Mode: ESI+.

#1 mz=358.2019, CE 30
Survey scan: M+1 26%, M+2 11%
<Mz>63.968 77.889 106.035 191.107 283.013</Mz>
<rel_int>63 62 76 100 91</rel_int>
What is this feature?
Ion formula probably C21H28NO4+. Some main peaks are unassigned, so the spectrum may be mixed. RT = 40 s

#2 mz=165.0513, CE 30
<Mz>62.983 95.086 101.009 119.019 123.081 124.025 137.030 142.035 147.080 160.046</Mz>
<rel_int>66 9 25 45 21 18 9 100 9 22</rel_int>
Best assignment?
Likely magnesium adduct ion: MgC6H9N2O2+. (p = 0.68) The spectrum may be mixed. RT = 41 s

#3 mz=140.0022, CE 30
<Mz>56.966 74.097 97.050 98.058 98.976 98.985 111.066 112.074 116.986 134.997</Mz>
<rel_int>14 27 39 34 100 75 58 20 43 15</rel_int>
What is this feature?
Not annotated. The spectrum may be mixed. RT = 41 s

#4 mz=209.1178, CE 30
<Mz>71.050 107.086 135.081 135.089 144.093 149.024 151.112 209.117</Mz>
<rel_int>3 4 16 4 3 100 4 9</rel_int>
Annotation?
The ion is C12H17O3+. Possibly formed in the source. Some main peaks are unassigned, so the spectrum may be mixed. The spectrum may be mixed. RT = 41 s

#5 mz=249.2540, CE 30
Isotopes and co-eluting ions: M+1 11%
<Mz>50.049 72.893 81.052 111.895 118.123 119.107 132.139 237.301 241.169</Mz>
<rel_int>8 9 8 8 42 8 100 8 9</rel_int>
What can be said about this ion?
Small ions: 132.139 C7H18NO+, 119.107 C6H15O2+, 118.123 C6H16NO+. RT = 42 s

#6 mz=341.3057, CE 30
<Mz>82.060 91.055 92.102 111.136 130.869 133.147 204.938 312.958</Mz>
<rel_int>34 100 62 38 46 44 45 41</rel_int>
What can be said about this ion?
Ion formula probably C21H41O3+. This scan alone may not settle the call. Some main peaks are unassigned, so the spectrum may be mixed. The spectrum may be mixed. RT = 42 s

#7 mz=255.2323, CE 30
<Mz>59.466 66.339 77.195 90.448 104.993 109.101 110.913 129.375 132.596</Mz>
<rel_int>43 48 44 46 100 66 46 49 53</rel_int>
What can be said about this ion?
Ion formula probably C16H31O2+. This scan alone may not settle the call. Some main peaks are unassigned, so the spectrum may be mixed. The spectrum may be mixed. RT = 43 s

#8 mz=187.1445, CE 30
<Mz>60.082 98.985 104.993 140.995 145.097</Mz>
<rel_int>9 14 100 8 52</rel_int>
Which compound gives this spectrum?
Ion formula probably C9H19N2O2+. This ion alone may not settle the call. Some main peaks are unassigned, so the spectrum may be mixed. The spectrum may be mixed. RT = 44 s

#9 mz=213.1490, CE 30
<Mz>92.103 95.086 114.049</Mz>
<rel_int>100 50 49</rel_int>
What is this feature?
The ion is C12H21O3+. This scan alone may not settle the call. Some main peaks are unassigned, so the spectrum may be mixed. The spectrum may be mixed. RT = 45 s

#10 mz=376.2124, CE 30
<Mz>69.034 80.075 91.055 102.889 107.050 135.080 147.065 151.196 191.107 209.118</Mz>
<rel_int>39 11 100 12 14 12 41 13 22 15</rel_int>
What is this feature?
Ion formula probably C21H30NO5+. (p = 0.51) The spectrum may be mixed. RT = 45 s.
Peak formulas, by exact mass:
- 209.118 = C12H17O3+ (loss of C9H13NO2)
- 191.107 = C12H15O2+ (loss of C9H15NO3)
- 147.065 = C6H11O4+
- 135.080 = C9H11O+
- 107.050 = C7H7O+
- 91.055 = C7H7+
- 69.034 = C4H5O+
Chance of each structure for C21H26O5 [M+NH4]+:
- Bisphenol A (2,3-dihydroxypropyl) glycidyl ether, CC(C)(c1ccc(OCC(O)CO)cc1)c1ccc(OCC2CO2)cc1 (0.10)
- other (0.90)

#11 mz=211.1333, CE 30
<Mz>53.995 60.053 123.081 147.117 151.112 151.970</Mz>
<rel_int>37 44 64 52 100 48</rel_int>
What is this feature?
Ion formula probably C12H19O3+. (p = 0.75) The spectrum may be mixed. RT = 46 s.
Peak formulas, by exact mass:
- 151.112 = C10H15O+ (loss of C2H4O2)
- 147.117 = C11H15+ (loss of CH2O2 + H2O)
- 123.081 = C8H11O+ (loss of C4H8O2)
Chance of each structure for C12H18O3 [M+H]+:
- CCC12CC3CC(C(C(=O)OC)O1)C2C3 (0.06)
- (3,6,6-trimethyl-4-oxocyclohept-2-en-1-yl) acetate, CC(=O)OC1C=C(C)C(=O)CC(C)(C)C1 (0.04)
- COC1CC2C(C)=CCC(=O)CC2(C)O1 (0.03)
- other (0.87)

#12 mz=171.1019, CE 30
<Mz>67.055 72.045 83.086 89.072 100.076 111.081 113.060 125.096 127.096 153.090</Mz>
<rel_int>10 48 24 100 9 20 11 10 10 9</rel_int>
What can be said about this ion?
The ion is C9H15O3+. This scan alone may not settle the call. The spectrum may be mixed. RT = 49 s

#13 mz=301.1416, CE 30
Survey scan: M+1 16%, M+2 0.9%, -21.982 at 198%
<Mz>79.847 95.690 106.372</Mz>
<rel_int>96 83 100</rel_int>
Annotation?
The ion is C16H22NaO4+. This ion alone may not settle the call. Some main peaks are unassigned, so the spectrum may be mixed. RT = 51 s

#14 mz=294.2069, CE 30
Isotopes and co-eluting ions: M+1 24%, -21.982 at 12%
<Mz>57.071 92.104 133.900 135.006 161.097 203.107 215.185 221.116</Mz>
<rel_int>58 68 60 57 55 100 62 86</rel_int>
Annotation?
The ion is C17H28NO3+. Some main peaks are unassigned, so the spectrum may be mixed. RT = 52 s

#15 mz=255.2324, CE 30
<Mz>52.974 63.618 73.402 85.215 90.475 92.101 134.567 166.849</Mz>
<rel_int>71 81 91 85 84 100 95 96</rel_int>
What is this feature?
Ion formula probably C16H31O2+. Some main peaks are unassigned, so the spectrum may be mixed. The spectrum may be mixed. RT = 53 s

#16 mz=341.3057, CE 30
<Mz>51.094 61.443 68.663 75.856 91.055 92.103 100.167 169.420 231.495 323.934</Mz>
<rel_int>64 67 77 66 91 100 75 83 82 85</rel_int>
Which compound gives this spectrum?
Ion formula probably C21H41O3+. This scan alone may not settle the call. Some main peaks are unassigned, so the spectrum may be mixed. The spectrum may be mixed. RT = 53 s

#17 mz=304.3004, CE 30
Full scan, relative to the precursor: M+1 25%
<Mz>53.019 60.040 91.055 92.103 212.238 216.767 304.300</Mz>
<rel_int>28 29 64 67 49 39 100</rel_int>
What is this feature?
Ion formula probably C21H38N+. RT = 55 s

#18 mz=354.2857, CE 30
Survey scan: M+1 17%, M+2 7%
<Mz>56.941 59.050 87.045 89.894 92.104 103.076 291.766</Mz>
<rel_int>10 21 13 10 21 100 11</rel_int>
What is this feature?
Likely formula C17H36O6 ([M+NH4]+, ion C17H40NO6+). Likely class: Organooxygen compounds. (p = 0.90). RT = 56 s.
Peak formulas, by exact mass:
- 103.076 = C5H11O2+
- 87.045 = C4H7O2+
- 59.050 = C3H7O+
Chance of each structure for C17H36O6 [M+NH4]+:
- CCCCOCCOCCOCOCCOCCOCCCC (0.32)
- other (0.68)

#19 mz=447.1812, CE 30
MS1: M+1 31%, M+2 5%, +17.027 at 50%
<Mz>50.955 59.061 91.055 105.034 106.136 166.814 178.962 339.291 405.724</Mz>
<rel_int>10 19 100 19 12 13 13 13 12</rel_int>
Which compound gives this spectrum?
Small ions: 91.055 C7H7+, 59.061 C2H7N2+. Commonly read as 91.055 (benzyl or tropylium), though other structures fit. RT = 56 s

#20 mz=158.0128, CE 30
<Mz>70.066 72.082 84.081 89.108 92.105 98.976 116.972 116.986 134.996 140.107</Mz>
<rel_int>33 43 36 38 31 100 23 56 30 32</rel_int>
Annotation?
Reads as inorganic or metal-containing ion. This scan alone may not settle the call. (p = 0.78) The spectrum may be mixed. RT = 57 s

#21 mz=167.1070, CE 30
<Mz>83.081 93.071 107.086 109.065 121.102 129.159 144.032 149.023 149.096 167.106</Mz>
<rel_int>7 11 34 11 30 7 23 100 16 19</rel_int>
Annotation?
The ion is C10H15O2+. The spectrum may be mixed. RT = 59 s

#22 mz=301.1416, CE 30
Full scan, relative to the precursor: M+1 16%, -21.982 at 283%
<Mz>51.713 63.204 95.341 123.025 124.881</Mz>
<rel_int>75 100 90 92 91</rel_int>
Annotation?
The ion is C16H22NaO4+. This ion alone may not settle the call. Some main peaks are unassigned, so the spectrum may be mixed. RT = 60 s

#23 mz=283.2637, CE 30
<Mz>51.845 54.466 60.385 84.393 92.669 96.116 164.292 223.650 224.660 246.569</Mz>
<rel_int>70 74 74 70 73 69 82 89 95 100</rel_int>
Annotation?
The ion is C18H35O2+. This scan alone may not settle the call. Some main peaks are unassigned, so the spectrum may be mixed. The spectrum may be mixed. RT = 61 s

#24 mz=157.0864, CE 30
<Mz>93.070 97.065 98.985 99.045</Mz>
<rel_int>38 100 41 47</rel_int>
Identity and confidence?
Ion formula probably C8H13O3+. (p = 0.74) The spectrum may be mixed. RT = 61 s.
Peak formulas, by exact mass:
- 99.045 = C5H7O2+ (loss of C3H6O)
- 97.065 = C6H9O+ (loss of C2H4O2)
- 93.070 = C7H9+ (loss of CH2O2 + H2O)

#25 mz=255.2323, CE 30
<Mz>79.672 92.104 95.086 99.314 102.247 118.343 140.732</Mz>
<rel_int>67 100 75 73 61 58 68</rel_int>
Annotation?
Ion formula probably C16H31O2+. This scan alone may not settle the call. Some main peaks are unassigned, so the spectrum may be mixed. The spectrum may be mixed. RT = 62 s

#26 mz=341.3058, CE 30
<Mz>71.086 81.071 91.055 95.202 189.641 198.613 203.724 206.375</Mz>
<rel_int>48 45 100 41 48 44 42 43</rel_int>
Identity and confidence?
Ion formula probably C21H41O3+. Some main peaks are unassigned, so the spectrum may be mixed. The spectrum may be mixed. RT = 62 s

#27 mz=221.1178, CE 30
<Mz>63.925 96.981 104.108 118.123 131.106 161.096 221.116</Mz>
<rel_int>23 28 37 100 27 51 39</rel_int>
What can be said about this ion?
Ion formula probably C13H17O3+. This scan alone may not settle the call. Some main peaks are unassigned, so the spectrum may be mixed. The spectrum may be mixed. RT = 62 s

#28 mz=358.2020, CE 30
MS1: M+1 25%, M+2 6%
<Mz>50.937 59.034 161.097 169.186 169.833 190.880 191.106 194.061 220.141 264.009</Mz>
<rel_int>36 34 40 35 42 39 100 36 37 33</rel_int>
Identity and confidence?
Ion formula probably C21H28NO4+. Some main peaks are unassigned, so the spectrum may be mixed. RT = 63 s

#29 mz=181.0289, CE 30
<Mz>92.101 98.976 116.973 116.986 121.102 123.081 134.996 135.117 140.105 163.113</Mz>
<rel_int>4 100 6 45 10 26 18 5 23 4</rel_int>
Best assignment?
Likely calcium adduct ion: CaC6H9N2O2+. (p = 0.52) The spectrum may be mixed. RT = 64 s

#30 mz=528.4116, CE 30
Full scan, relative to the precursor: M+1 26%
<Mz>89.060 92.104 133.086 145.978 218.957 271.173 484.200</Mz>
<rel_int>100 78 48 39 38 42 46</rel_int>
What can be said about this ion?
The ion is C26H58NO9+. This scan alone may not settle the call. Some main peaks are unassigned, so the spectrum may be mixed. RT = 66 s

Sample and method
Organism: Homo sapiens
Acquired on: Thermo Q Exactive Orbitrap
Sample: material: melanoma cells; method: positive ion mode, C18 reversed phase; extract: methanol; strain: A375; chromatography: Reversed phase; Phenomenex Kinetex C18 (30 x 2.1mm,1.7 um)
Study: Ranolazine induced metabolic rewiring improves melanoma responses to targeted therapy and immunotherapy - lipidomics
